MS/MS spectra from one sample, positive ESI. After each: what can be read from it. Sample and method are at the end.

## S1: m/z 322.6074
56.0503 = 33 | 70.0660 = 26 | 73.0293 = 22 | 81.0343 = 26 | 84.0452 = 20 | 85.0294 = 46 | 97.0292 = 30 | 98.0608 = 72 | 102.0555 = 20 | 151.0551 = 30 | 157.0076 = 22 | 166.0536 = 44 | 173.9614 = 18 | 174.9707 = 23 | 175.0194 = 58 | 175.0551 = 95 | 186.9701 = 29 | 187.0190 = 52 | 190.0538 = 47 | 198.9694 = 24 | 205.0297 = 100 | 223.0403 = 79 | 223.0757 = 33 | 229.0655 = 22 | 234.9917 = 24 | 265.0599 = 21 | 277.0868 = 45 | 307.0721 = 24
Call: By mass alone: 102.0555 C4H8NO2+, 98.0608 C5H8NO+, 97.0292 C5H5O2+, 85.0294 C4H5O2+, 84.0452 C4H6NO+, 81.0343 C5H5O+, 73.0293 C3H5O2+, 70.0660 C4H8N+, 56.0503 C3H6N+. Often a marker: 84.0452 (glutamate or glutamine fragment), 70.0660 (proline immonium); isomers are possible. Formula: undetermined. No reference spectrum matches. RT = 3.4 min

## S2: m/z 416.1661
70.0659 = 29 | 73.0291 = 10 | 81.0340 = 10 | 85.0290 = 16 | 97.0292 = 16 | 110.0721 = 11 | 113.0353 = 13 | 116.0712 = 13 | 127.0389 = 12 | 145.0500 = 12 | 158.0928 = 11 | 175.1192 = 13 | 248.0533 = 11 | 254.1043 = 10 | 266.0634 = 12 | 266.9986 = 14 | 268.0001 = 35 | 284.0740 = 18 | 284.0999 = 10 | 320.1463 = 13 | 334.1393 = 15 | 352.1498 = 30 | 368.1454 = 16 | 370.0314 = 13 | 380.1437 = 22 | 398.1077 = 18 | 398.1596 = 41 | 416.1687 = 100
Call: By mass alone: 158.0928 C6H12N3O2+, 116.0712 C5H10NO2+, 113.0353 C4H5N2O2+, 110.0721 C5H8N3+, 97.0292 C5H5O2+, 85.0290 C4H5O2+, 81.0340 C5H5O+, 73.0291 C3H5O2+, 70.0659 C4H8N+. Often a marker: 110.0721 (histidine immonium), 70.0659 (proline immonium); isomers are possible. Formula: undetermined. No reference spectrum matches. RT = 3.4 min

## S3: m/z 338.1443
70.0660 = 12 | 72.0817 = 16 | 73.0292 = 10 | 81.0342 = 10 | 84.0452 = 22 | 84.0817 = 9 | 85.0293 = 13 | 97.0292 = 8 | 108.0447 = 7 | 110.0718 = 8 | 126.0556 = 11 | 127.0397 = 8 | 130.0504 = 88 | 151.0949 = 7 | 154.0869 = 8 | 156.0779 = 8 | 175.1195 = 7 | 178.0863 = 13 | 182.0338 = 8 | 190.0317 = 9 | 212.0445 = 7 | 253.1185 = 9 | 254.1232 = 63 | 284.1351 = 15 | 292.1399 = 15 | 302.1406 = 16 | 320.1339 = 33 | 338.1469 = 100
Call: Precursor loses CH2O2 to 292.1399. By mass alone: 154.0869 C8H12NO2+, 130.0504 C5H8NO3+, 127.0397 C6H7O3+, 126.0556 C6H8NO2+, 110.0718 C5H8N3+, 108.0447 C6H6NO+, 97.0292 C5H5O2+, 85.0293 C4H5O2+, 84.0817 C5H10N+, 84.0452 C4H6NO+, 81.0342 C5H5O+, 73.0292 C3H5O2+, 72.0817 C4H10N+, 70.0660 C4H8N+. Often a marker: 84.0452 (glutamate or glutamine fragment); isomers are possible. Formula: undetermined. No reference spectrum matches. RT = 3.4 min

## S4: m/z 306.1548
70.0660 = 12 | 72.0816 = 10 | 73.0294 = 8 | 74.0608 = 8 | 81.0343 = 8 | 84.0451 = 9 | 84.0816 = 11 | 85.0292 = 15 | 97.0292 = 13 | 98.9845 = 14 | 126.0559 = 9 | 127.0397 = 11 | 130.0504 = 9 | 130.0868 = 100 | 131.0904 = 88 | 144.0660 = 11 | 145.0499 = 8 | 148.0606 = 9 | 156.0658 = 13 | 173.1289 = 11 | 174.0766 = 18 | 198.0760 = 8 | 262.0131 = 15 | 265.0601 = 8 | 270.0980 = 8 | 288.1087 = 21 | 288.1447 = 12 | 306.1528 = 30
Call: Tentative composition C13H24NO7+. Confidence 0.56. RT = 3.4 min.
Fragment ions: 306.1528 C13H24NO7+ (precursor); 288.1447 C13H22NO6+; 174.0766 C7H12NO4+; 156.0658 C7H10NO3+; 148.0606 C5H10NO4+; 145.0499 C6H9O4+; 144.0660 C6H10NO3+; 130.0868 C6H12NO2+; 130.0504 C5H8NO3+; 127.0397 C6H7O3+; 126.0559 C6H8NO2+; 97.0292 C5H5O2+; 85.0292 C4H5O2+; 84.0816 C5H10N+; 84.0451 C4H6NO+; 81.0343 C5H5O+; 74.0608 C3H8NO+; 73.0294 C3H5O2+; 72.0816 C4H10N+; 70.0660 C4H8N+

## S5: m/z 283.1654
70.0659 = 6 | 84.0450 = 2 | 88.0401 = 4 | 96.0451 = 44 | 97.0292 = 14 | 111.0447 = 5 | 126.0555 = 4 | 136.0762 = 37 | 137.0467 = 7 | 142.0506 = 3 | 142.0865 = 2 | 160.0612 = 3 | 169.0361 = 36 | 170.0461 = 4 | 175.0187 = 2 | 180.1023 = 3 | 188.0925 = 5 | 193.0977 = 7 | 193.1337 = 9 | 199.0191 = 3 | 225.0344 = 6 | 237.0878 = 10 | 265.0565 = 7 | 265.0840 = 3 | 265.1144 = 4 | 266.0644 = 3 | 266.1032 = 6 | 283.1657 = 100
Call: Tentative composition C14H23N2O4+. Confidence 0.86. RT = 3.4 min.
Fragment ions: 283.1657 C14H23N2O4+ (precursor); 193.1337 C11H17N2O+; 193.0977 C10H13N2O2+; 188.0925 C8H14NO4+; 180.1023 C10H14NO2+; 170.0461 C7H8NO4+; 160.0612 C6H10NO4+; 142.0865 C7H12NO2+; 142.0506 C6H8NO3+; 136.0762 C8H10NO+; 126.0555 C6H8NO2+; 111.0447 C6H7O2+; 97.0292 C5H5O2+; 96.0451 C5H6NO+; 88.0401 C3H6NO2+; 84.0450 C4H6NO+; 70.0659 C4H8N+

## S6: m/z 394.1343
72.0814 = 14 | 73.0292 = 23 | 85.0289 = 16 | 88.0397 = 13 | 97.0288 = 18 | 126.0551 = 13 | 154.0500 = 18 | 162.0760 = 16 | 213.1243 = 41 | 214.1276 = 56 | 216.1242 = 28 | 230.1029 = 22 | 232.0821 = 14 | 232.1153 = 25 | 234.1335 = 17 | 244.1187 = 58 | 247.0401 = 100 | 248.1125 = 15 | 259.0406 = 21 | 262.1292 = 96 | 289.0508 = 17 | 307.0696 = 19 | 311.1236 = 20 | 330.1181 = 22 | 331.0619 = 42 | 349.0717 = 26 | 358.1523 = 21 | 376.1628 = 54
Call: Tentative composition C15H24NO11+. Confidence 0.52. RT = 3.4 min.
Fragment ions: 307.0696 C14H13NO7+•; 262.1292 C11H20NO6+; 244.1187 C11H18NO5+; 232.0821 C9H14NO6+; 230.1029 C10H16NO5+; 216.1242 C10H18NO4+; 162.0760 C6H12NO4+; 154.0500 C7H8NO3+; 126.0551 C6H8NO2+; 97.0288 C5H5O2+; 88.0397 C3H6NO2+; 85.0289 C4H5O2+; 73.0292 C3H5O2+; 72.0814 C4H10N+

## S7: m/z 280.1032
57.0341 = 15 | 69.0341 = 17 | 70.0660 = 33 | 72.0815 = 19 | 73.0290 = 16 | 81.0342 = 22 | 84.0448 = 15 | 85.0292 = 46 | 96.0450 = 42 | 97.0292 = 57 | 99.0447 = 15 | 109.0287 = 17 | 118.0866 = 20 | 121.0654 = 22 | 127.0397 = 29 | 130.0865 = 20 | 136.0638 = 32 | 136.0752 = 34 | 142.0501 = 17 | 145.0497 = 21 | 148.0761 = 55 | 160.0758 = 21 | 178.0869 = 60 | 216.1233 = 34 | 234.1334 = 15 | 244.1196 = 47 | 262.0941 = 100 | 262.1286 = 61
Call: Precursor loses H2O to 262.0941. By mass alone: 142.0501 C6H8NO3+, 130.0865 C6H12NO2+, 127.0397 C6H7O3+, 118.0866 C5H12NO2+, 99.0447 C5H7O2+, 97.0292 C5H5O2+, 96.0450 C5H6NO+, 85.0292 C4H5O2+, 84.0448 C4H6NO+, 81.0342 C5H5O+, 73.0290 C3H5O2+, 72.0815 C4H10N+, 70.0660 C4H8N+, 69.0341 C4H5O+, 57.0341 C3H5O+. Often a marker: 70.0660 (proline immonium); isomers are possible. Formula: undetermined. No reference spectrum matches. RT = 3.4 min

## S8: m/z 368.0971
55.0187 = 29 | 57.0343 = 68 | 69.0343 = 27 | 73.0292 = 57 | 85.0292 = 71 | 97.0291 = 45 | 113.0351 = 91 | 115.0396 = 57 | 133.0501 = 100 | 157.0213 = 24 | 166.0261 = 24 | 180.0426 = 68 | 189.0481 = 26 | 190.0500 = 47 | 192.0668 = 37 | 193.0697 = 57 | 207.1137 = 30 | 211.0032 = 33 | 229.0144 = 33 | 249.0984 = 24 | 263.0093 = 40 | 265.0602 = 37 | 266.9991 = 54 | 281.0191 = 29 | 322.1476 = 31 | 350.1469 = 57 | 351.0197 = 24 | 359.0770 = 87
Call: Tentative composition C16H18NO9+. Confidence 0.56. RT = 3.4 min.
Fragment ions: 265.0602 C12H11NO6+•; 192.0668 C10H10NO3+; 190.0500 C10H8NO3+; 180.0426 C9H8O4+•; 166.0261 C8H6O4+•; 133.0501 C5H9O4+; 115.0396 C5H7O3+; 97.0291 C5H5O2+; 85.0292 C4H5O2+; 73.0292 C3H5O2+; 69.0343 C4H5O+; 57.0343 C3H5O+; 55.0187 C3H3O+

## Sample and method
Source given for the study: cereal vinegar sediment (food)
MS platform: Q Exactive HF-X
Sample: method: positive mode, HSS T3, Q Exactive HF-X; extract: 80% methanol; material: cereal vinegar sediment
Study: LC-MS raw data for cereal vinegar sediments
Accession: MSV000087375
